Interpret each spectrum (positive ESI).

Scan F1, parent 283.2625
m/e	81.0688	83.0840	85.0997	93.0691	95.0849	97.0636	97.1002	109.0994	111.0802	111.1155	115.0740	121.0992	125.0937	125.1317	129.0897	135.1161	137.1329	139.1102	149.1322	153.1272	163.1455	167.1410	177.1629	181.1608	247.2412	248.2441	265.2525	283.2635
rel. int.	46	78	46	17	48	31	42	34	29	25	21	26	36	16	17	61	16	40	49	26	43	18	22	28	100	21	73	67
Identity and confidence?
Mass differences fit 2 H2O to 247.2412. Small ions: 153.1272 C10H17O+, 125.1317 C9H17+, 111.1155 C8H15+, 111.0802 C7H11O+, 97.1002 C7H13+, 95.0849 C7H11+, 81.0688 C6H9+. No confident formula. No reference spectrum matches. Observed at 6.8 min.

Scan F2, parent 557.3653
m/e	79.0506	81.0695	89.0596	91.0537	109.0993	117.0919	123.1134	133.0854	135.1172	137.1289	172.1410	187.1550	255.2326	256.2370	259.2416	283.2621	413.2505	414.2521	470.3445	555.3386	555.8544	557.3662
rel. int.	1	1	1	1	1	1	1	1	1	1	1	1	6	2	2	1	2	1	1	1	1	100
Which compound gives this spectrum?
Composition C28H54NaO9+; not identified further. This scan alone may not settle the call. Observed at 6.1 min.

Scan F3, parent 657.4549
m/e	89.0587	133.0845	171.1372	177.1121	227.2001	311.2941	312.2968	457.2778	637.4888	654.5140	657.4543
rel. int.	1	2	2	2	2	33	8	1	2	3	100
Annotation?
Tentatively CCCCCCCCCCCC(=O)OCCOCCOCCOCCOCCOCCOCCOC(=O)CCCCCCC or a related isomer (C34H66O10, [M+Na]+). (p = 0.52). Observed at 7.3 min.
Chance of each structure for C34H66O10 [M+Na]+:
- 29% CCCCCCCCCCCC(=O)OCCOCCOCCOCCOCCOCCOCCOC(=O)CCCCCCC
- 24% CCCCCCCCCCCC(=O)OCCOCCOCCOCCOCCOCCOCCOC(=O)C(CC)CCCC
- 47% not listed
Fragment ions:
- m/z 657.4543 C34H66NaO10+ (precursor)
- m/z 311.2941 C20H39O2+
- m/z 227.2001 C14H27O2+
- m/z 171.1372 C10H19O2+

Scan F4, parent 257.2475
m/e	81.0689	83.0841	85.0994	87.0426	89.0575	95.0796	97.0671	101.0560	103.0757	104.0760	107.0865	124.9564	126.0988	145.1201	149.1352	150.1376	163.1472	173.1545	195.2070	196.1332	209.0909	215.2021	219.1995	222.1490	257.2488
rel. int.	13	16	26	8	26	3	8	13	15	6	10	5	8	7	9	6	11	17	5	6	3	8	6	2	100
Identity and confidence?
No confident formula. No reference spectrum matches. Observed at 6.8 min.

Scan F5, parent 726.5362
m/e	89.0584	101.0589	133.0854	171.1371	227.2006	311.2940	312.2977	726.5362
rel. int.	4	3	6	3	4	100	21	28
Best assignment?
Likely formula C37H72O12 ([M+NH4]+, ion C37H76NO12+). (p = 0.86). Observed at 7.5 min.
Chance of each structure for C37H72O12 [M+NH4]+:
- 45% CCCCCCCCCCCCCCCCCC(=O)OCCOCCOCCOCCOCCOCCOCCOCCOCCC(=O)O
- 20% CCCCCCCCCCCCCCCCCC(=O)OCCOCCOCCOCCOCCOCCOCCOCCOCC(=O)OC
- 35% not listed
Fragment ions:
- m/z 726.5362 C37H76NO12+ (precursor)
- m/z 311.2940 C20H39O2+
- m/z 133.0854 C6H13O3+

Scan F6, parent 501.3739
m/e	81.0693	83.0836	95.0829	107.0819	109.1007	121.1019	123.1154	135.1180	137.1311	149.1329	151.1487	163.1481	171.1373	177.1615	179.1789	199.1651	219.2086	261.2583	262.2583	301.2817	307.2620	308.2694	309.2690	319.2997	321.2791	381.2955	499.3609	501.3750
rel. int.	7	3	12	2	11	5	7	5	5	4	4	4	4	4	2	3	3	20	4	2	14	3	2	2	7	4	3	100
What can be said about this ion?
Small ions: 171.1373 C10H19O2+, 163.1481 C12H19+, 137.1311 C10H17+, 123.1154 C9H15+, 109.1007 C8H13+, 81.0693 C6H9+. No confident formula. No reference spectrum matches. Observed at 6.3 min.

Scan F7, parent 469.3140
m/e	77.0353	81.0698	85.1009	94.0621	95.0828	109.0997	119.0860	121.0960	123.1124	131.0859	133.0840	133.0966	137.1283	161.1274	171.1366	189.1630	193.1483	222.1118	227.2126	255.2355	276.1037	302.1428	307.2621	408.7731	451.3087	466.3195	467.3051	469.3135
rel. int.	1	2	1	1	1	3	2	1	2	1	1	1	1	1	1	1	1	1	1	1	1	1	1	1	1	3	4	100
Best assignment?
Small ions: 133.0966 C5H13N2O2+, 121.0960 C4H13N2O2+, 85.1009 C6H13+, 81.0698 C6H9+. No confident formula. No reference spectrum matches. Observed at 6.3 min.

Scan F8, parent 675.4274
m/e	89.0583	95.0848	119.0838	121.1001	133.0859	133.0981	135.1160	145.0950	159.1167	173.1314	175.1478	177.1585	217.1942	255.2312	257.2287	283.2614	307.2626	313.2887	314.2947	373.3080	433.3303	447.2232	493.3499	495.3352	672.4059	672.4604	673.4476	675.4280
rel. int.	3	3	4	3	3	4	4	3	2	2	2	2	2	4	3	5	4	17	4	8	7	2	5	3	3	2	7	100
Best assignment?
Small ions: 173.1314 C13H17+, 159.1167 C12H15+, 135.1160 C10H15+, 133.0859 C6H13O3+, 121.1001 C9H13+, 95.0848 C7H11+. Often a marker: 133.0859 (polyethylene glycol unit); isomers are possible. No confident formula. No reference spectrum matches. Observed at 6.2 min.

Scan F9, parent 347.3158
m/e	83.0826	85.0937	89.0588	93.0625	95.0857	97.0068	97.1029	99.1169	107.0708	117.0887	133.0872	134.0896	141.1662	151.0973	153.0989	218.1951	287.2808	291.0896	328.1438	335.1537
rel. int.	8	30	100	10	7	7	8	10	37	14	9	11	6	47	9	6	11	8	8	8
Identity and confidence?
Likely formula C20H42O4 ([M+H]+, ion C20H43O4+). Observed at 6.3 min.

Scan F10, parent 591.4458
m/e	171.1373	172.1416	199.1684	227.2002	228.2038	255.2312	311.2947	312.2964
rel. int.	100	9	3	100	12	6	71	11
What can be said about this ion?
Likely CCCCCCCCCCCC(=O)OCCOCCOCCOCCOCCOCCOC(=O)CCCCCCC or a close isomer (C32H62O9, [M+H]+). (p = 0.71). Observed at 7.4 min.
Chance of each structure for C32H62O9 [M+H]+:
- 71% CCCCCCCCCCCC(=O)OCCOCCOCCOCCOCCOCCOC(=O)CCCCCCC
- 3% CCCCCCCCCCCC(=O)OCCOCCOCCOCCOCCOCCOC(=O)C(CC)CCCC
- 26% not listed
Fragment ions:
- m/z 255.2312 C16H31O2+
- m/z 227.2002 C14H27O2+
- m/z 171.1373 C10H19O2+

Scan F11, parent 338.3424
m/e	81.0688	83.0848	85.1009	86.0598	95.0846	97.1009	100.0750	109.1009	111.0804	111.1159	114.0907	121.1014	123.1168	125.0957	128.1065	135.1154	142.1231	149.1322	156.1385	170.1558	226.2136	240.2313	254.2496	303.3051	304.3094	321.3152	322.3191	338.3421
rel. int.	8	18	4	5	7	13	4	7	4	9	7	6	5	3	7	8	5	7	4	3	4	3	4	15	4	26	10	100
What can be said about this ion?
Mass differences fit NH3 to 321.3152, H2O + NH3 to 303.3051. Small ions: 135.1154 C10H15+, 128.1065 C7H14NO+, 125.0957 C8H13O+, 123.1168 C9H15+, 121.1014 C9H13+, 114.0907 C6H12NO+, 111.1159 C8H15+, 111.0804 C7H11O+, 109.1009 C8H13+, 97.1009 C7H13+, 95.0846 C7H11+, 86.0598 C4H8NO+, 85.1009 C6H13+, 83.0848 C6H11+, 81.0688 C6H9+. No confident formula. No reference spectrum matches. Observed at 7.7 min.

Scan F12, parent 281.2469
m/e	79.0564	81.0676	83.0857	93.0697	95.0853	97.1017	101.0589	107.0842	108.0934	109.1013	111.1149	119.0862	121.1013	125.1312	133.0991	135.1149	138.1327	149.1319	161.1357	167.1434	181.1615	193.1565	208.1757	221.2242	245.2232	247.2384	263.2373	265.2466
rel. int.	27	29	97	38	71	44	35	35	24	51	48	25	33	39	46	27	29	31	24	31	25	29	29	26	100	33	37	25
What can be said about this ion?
Composition C18H33O2+; not identified further. Observed at 6.4 min.

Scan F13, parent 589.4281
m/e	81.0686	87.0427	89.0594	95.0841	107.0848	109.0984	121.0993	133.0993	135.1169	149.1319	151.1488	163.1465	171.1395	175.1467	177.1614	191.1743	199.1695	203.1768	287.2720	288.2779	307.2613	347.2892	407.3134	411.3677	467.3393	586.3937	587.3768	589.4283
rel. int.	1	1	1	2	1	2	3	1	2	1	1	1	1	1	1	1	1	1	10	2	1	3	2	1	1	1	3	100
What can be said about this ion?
Small ions: 163.1465 C12H19+, 149.1319 C11H17+, 135.1169 C10H15+, 107.0848 C8H11+, 95.0841 C7H11+, 89.0594 C4H9O2+, 81.0686 C6H9+. No confident formula. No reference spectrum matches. Observed at 6.2 min.

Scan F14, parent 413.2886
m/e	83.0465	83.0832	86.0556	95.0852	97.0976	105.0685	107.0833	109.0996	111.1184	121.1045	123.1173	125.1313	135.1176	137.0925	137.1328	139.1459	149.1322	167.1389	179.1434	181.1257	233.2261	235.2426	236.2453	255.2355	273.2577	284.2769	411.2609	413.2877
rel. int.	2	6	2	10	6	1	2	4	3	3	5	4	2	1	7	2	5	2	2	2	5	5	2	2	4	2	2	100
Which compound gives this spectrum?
Composition C23H41O6+; not identified further. Observed at 6.1 min.

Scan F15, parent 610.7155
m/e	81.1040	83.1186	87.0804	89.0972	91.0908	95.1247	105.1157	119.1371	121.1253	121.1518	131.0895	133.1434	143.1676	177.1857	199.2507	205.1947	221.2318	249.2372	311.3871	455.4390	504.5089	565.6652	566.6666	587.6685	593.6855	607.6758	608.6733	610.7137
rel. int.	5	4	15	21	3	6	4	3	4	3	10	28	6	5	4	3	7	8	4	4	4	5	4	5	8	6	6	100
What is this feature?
Mass differences fit NH3 to 593.6855. Small ions: 133.1434 C5H17N4+, 87.0804 C5H11O+. No confident formula. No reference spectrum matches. Observed at 7.0 min.

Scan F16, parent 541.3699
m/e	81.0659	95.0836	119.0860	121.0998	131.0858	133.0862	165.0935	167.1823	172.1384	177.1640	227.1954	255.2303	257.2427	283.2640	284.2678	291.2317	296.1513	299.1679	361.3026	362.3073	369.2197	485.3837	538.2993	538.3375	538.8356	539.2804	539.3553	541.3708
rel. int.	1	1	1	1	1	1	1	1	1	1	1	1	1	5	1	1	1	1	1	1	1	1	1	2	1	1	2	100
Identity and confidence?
Composition C28H54NaO8+; not identified further. This scan alone may not settle the call. Observed at 6.9 min.

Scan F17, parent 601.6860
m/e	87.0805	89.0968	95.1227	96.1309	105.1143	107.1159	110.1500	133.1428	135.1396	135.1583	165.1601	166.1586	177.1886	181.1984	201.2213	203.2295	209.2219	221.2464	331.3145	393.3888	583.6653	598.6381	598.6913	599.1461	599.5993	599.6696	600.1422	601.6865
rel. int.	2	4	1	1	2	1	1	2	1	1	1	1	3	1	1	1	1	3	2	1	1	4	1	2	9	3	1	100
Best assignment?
Small ions: 166.1586 C11H20N+, 87.0805 C5H11O+. No confident formula. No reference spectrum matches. Observed at 7.0 min.

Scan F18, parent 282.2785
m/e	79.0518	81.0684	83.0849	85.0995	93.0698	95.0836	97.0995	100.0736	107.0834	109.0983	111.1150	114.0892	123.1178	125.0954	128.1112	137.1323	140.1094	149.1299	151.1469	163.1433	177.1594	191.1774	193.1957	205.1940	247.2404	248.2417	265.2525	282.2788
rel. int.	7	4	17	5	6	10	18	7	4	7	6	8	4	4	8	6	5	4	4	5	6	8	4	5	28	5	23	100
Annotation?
[M+H]+ of FA 18:1 amide, C18H35NO. Observed at 6.2 min.

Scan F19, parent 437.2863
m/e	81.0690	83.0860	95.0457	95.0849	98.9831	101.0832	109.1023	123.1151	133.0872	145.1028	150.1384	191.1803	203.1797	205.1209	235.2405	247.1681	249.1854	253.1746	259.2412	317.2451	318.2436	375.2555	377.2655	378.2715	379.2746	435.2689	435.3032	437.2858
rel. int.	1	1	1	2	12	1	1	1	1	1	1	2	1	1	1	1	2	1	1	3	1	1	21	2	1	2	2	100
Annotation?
Ion formula probably C23H42NaO6+. (p = 0.81). Observed at 6.1 min.
Fragment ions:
- m/z 437.2858 C23H42NaO6+ (precursor)
- m/z 317.2451 C21H33O2+ (loss of C2H9NaO4)
- m/z 259.2412 C19H31+ (loss of C4H11NaO6)
- m/z 95.0849 C7H11+
- m/z 95.0457 C4H8NaO+
- m/z 83.0860 C6H11+

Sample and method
Source: Homo sapiens
Acquired on: maXis
Extract: 90% ethanol-water
Material: feces (swab extract)
Data set: AMG Veg 500 09222016
Repository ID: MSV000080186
